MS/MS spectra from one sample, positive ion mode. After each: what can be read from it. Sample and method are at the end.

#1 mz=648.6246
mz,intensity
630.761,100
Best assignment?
Composition C42H82NO3+; not identified further. This ion alone may not settle the call. Much of the strong signal is not assigned to this ion. tR 3833 s.

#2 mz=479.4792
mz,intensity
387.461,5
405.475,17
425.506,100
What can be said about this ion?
Tentative composition C32H63O2+. A better scan would help confirm this. Much of the strong signal is not assigned to this ion. tR 3833 s.

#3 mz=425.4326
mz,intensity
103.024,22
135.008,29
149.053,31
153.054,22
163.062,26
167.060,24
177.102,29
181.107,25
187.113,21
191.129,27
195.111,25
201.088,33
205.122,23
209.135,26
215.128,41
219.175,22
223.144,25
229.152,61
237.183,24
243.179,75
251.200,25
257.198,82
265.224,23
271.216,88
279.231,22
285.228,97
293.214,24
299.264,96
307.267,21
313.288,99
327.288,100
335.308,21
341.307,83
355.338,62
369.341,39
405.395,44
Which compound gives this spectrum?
Tentative composition C28H57O2+. Much of the strong signal is not assigned to this ion. tR 3834 s.

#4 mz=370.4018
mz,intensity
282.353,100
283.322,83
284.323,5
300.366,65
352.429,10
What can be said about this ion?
Composition C24H52NO+; not identified further. A better scan would help confirm this. Much of the strong signal is not assigned to this ion. tR 3838 s.

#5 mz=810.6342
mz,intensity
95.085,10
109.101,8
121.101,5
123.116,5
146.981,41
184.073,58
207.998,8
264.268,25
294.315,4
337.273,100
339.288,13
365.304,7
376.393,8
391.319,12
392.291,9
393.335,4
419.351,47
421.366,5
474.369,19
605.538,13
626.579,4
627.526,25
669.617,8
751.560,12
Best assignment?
Tentative composition C47H89NO7P+. tR 3842 s.
Peaks: 751.560 C44H80O7P+ loss of C3H9N | 669.617 C45H81O3+ | 474.369 C26H53NO4P+ | 421.366 C27H49O3+ | 419.351 C27H47O3+ | 393.335 C25H45O3+ | 392.291 C20H43NO4P+ | 391.319 C25H43O3+ | 376.393 C26H50N+ | 365.304 C23H41O3+ | 339.288 C21H39O3+ | 337.273 C21H37O3+ | 294.315 C20H40N+ | 264.268 C18H34N+ | 184.073 C5H15NO4P+ | 123.116 C9H15+ | 121.101 C9H13+ | 109.101 C8H13+ | 95.085 C7H11+

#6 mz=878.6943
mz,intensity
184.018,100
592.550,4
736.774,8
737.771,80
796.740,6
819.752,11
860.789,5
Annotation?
Tentative composition C52H97NO7P+. This ion alone may not settle the call. Much of the strong signal is not assigned to this ion. tR 3845 s.

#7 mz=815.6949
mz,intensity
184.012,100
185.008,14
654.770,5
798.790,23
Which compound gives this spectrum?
Tentative composition C47H96N2O6P+. tR 3850 s.

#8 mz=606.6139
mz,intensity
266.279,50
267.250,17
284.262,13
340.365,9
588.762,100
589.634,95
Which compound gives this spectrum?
Composition C40H80NO2+; not identified further. A better scan would help confirm this. Much of the strong signal is not assigned to this ion. tR 3852 s.

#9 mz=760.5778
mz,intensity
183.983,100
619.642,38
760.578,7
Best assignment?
Tentative composition C42H83NO8P+. A better scan would help confirm this. Much of the strong signal is not assigned to this ion. tR 3853 s.

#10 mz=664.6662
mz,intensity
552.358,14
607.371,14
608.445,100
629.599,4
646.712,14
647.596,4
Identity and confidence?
Likely inorganic or metal-containing ion. A better scan would help confirm this. tR 3854 s.

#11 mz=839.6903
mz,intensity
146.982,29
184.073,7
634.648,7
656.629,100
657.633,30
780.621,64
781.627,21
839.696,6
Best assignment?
Likely formula C47H97N2O6P ([M+Na]+, ion C47H97N2NaO6P+). tR 3857 s.
Peaks: 839.696 C47H97N2NaO6P+ (precursor) | 780.621 C44H88NNaO6P+ loss of C3H9N | 634.648 C42H84NO2+ | 146.982 C2H5NaO4P+

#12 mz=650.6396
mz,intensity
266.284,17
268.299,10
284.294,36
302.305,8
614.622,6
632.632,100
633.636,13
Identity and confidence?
Tentatively the lipid Cer 42:1;O2 (C42H83NO3, [M+H]+). tR 3867 s.
Peaks: 632.632 C42H82NO2+ loss of H2O | 614.622 C42H80NO+ loss of 2 H2O | 302.305 C18H40NO2+ | 284.294 C18H38NO+ | 268.299 C18H38N+ | 266.284 C18H36N+

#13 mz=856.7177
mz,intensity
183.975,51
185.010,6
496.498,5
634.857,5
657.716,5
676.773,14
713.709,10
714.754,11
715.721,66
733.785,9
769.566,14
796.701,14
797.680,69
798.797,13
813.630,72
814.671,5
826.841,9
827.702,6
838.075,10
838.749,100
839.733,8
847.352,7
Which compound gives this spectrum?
Tentative composition C50H98NO9+. A better scan would help confirm this. tR 3871 s.

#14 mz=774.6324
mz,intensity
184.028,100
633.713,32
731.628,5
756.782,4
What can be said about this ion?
Tentative composition C44H89NO7P+. tR 3877 s.
Peaks: 731.628 C43H88O6P+ loss of HNCO | 184.028 C8H9O3P+•

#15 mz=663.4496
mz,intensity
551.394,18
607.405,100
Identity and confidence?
Composition C42H64O4P+; not identified further. A better scan would help confirm this. tR 3886 s.

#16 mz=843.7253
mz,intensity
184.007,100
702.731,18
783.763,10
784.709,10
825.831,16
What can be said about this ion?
Tentative composition C49H100N2O6P+. A better scan would help confirm this. tR 3890 s.

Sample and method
Sample origin: Homo sapiens
Acquired on: LTQ Orbitrap Velos
Preparation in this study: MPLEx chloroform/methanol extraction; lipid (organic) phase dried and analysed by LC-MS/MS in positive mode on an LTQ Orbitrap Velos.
Method: lipidomics, positive mode
Treatment: mock infection
Material: Calu-3 2B4 cells
Time: 24 hours
Study: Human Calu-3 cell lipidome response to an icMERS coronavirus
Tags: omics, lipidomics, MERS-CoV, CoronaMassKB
